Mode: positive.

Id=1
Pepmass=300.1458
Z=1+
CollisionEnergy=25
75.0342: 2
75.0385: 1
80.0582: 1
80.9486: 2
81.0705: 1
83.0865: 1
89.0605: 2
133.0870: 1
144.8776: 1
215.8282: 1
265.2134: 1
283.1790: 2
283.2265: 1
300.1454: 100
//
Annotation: Ion formula probably C14H22NO6+. The call may need more than this one scan. Eluted at 1213 s.

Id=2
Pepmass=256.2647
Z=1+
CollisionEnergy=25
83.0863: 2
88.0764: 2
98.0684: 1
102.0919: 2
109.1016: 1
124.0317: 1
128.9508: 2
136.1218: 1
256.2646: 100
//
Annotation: Likely formula C16H33NO ([M+H]+, ion C16H34NO+). Eluted at 1213 s.
Possible structures for C16H33NO [M+H]+ (probability): Palmitamide, CCCCCCCCCCCCCCCC(N)=O 0.29 | other 0.71
Fragment ions: m/z 256.2646 C16H34NO+ (precursor) | m/z 109.1016 C8H13+ (C8H21NO lost) | m/z 102.0919 C5H12NO+ (C11H22 lost) | m/z 88.0764 C4H10NO+ (C12H24 lost) | m/z 83.0863 C6H11+ (C10H23NO lost)

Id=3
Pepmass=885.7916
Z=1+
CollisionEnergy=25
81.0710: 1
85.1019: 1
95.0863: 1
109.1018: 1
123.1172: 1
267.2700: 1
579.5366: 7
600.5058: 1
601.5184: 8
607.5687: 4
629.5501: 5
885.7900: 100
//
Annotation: By mass alone: 123.1172 C9H15+, 109.1018 C8H13+, 95.0863 C7H11+, 85.1019 C6H13+, 81.0710 C6H9+. Eluted at 1214 s.

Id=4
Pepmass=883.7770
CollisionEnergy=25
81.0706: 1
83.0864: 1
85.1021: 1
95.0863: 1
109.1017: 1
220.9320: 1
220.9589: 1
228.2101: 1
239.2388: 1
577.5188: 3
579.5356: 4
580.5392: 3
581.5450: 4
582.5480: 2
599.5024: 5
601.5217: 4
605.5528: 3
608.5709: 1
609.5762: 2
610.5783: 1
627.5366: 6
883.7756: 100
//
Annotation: Likely formula C55H104O6 ([M+Na]+, ion C55H104NaO6+). Class: Glycerolipids. Eluted at 1214 s.
Fragment ions: m/z 883.7756 C55H104NaO6+ (precursor) | m/z 627.5366 C39H72NaO4+ | m/z 605.5528 C37H74NaO4+ | m/z 579.5356 C35H72NaO4+ | m/z 239.2388 C16H31O+ | m/z 109.1017 C8H13+ | m/z 95.0863 C7H11+ | m/z 85.1021 C6H13+ | m/z 83.0864 C6H11+ | m/z 81.0706 C6H9+

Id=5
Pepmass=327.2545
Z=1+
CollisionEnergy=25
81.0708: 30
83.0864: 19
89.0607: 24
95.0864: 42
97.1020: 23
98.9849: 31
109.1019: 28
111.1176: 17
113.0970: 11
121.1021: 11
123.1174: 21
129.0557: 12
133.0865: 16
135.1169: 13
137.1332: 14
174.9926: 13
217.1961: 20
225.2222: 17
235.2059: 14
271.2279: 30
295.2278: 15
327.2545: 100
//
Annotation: The ion is C19H35O4+. This scan alone may not settle the call. Eluted at 1214 s.
Fragment ions: m/z 327.2545 C19H35O4+ (precursor) | m/z 225.2222 C15H29O+ (C4H6O3 lost) | m/z 217.1961 C16H25+ (C3H10O4 lost) | m/z 137.1332 C10H17+ (C9H18O4 lost) | m/z 129.0557 C6H9O3+ (C13H26O lost) | m/z 123.1174 C9H15+ | m/z 121.1021 C9H13+ | m/z 113.0970 C7H13O+ | m/z 111.1176 C8H15+ | m/z 109.1019 C8H13+ | m/z 97.1020 C7H13+ | m/z 95.0864 C7H11+ | m/z 83.0864 C6H11+ | m/z 81.0708 C6H9+

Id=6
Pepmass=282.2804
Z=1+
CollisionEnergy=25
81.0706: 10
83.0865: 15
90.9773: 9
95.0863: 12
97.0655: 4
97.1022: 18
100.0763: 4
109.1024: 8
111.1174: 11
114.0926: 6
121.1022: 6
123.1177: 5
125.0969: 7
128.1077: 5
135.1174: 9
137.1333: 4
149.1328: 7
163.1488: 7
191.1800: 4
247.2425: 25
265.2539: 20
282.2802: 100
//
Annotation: The ion is C18H36NO+. Class: Fatty Acyls. Eluted at 1216 s.
Fragment ions: m/z 282.2802 C18H36NO+ (precursor) | m/z 265.2539 C18H33O+ (NH3 lost) | m/z 149.1328 C11H17+ (C7H19NO lost) | m/z 137.1333 C10H17+ (C8H19NO lost) | m/z 135.1174 C10H15+ (C8H21NO lost) | m/z 128.1077 C7H14NO+ (C11H22 lost) | m/z 125.0969 C8H13O+ (C10H23N lost) | m/z 123.1177 C9H15+ (C9H21NO lost) | m/z 121.1022 C9H13+ (C9H23NO lost) | m/z 114.0926 C6H12NO+ (C12H24 lost) | m/z 111.1174 C8H15+ (C10H21NO lost) | m/z 109.1024 C8H13+ (C10H23NO lost) | m/z 100.0763 C5H10NO+ (C13H26 lost) | m/z 97.1022 C7H13+ (C11H23NO lost) | m/z 97.0655 C6H9O+ (C12H27N lost) | m/z 95.0863 C7H11+ (C11H25NO lost) | m/z 83.0865 C6H11+ (C12H25NO lost) | m/z 81.0706 C6H9+

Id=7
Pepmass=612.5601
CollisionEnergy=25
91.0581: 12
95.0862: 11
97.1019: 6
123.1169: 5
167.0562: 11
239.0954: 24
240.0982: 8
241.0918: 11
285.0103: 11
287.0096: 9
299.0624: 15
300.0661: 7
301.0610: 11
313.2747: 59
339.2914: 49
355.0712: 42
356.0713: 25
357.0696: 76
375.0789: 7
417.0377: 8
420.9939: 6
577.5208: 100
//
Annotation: The ion is C37H74NO5+. Eluted at 1216 s.

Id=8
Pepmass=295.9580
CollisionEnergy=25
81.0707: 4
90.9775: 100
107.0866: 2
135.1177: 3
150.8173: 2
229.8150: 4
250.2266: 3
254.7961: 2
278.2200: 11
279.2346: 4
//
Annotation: Reads as inorganic or metal-containing ion. Eluted at 1216 s.

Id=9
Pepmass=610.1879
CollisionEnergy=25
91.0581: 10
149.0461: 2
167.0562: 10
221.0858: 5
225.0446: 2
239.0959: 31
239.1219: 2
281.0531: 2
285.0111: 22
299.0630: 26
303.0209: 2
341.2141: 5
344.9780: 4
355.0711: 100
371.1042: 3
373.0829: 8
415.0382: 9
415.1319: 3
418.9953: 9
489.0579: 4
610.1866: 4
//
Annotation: Reads as siloxane background ion. Eluted at 1217 s.

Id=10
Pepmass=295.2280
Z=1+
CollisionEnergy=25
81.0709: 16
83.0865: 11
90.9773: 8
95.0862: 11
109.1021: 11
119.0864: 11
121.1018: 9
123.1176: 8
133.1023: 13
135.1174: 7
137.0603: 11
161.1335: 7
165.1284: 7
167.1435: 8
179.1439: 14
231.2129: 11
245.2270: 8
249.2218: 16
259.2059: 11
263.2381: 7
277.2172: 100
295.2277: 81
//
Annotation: Likely formula C18H30O3 ([M+H]+, ion C18H31O3+). Eluted at 1217 s.

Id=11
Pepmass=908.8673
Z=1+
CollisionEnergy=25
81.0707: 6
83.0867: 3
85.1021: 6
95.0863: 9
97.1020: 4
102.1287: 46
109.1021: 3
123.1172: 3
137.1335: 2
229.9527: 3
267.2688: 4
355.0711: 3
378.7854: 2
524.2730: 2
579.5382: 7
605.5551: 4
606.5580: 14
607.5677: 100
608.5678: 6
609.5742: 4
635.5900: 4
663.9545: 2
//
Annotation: The ion is C57H114NO6+. Eluted at 1217 s.

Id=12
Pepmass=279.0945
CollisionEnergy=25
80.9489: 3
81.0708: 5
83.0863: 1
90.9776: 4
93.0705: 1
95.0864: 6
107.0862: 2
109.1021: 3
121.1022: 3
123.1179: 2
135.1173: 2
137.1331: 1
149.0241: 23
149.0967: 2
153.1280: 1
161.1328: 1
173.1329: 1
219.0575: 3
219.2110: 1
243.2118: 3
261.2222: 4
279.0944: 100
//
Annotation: Ion formula probably C18H16OP+. The spectrum may be mixed. Eluted at 1217 s.

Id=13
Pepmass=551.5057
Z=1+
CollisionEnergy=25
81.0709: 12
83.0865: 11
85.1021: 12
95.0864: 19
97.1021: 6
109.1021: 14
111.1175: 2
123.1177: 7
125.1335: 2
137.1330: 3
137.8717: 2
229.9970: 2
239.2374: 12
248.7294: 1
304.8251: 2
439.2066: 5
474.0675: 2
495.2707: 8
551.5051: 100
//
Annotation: The ion is C35H67O4+. Class: Glycerolipids. Eluted at 1218 s.
Fragment ions: m/z 551.5051 C35H67O4+ (precursor) | m/z 137.1330 C10H17+ | m/z 125.1335 C9H17+ | m/z 123.1177 C9H15+ | m/z 111.1175 C8H15+ | m/z 109.1021 C8H13+ | m/z 97.1021 C7H13+ | m/z 95.0864 C7H11+ | m/z 85.1021 C6H13+ | m/z 83.0865 C6H11+ | m/z 81.0709 C6H9+

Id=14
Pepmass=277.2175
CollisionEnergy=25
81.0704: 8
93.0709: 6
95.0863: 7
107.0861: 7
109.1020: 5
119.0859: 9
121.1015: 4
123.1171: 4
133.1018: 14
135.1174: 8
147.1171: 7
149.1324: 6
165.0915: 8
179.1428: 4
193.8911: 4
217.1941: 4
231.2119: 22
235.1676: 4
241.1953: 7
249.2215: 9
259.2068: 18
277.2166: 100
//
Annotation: Neutral losses: H2O to 259.2068, CH2O2 to 231.2119. By mass alone: 135.1174 C10H15+, 133.1018 C10H13+, 119.0859 C9H11+, 109.1020 C8H13+, 107.0861 C8H11+, 95.0863 C7H11+, 93.0709 C7H9+, 81.0704 C6H9+. Eluted at 1218 s.

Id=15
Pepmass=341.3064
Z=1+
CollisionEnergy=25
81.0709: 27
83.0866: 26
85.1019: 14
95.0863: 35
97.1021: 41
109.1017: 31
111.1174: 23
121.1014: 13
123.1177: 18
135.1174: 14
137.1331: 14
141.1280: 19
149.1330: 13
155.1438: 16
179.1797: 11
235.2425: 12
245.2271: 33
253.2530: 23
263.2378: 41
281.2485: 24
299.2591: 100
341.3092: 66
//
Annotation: Likely formula C21H40O3 ([M+H]+, ion C21H41O3+). Eluted at 1218 s.
Fragment ions: m/z 341.3092 C21H41O3+ (precursor) | m/z 155.1438 C10H19O+ (C11H22O2 lost) | m/z 149.1330 C11H17+ (C10H24O3 lost) | m/z 141.1280 C9H17O+ | m/z 137.1331 C10H17+ | m/z 135.1174 C10H15+ | m/z 123.1177 C9H15+ | m/z 121.1014 C9H13+ | m/z 111.1174 C8H15+ | m/z 109.1017 C8H13+ | m/z 97.1021 C7H13+ | m/z 95.0863 C7H11+ | m/z 85.1019 C6H13+ | m/z 83.0866 C6H11+ | m/z 81.0709 C6H9+

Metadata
Organism or sample type: Mus musculus
MS platform: Thermo Q Exactive Plus Orbitrap
Study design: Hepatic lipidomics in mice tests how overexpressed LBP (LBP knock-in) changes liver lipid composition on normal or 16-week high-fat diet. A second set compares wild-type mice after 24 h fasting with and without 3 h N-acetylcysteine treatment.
Treatment: high-fat diet
Time: 16 weeks
Genotype: LBP overexpression knock-in (LBP KI/KI)
Method: positive mode, reversed phase C18
Material: liver
Study: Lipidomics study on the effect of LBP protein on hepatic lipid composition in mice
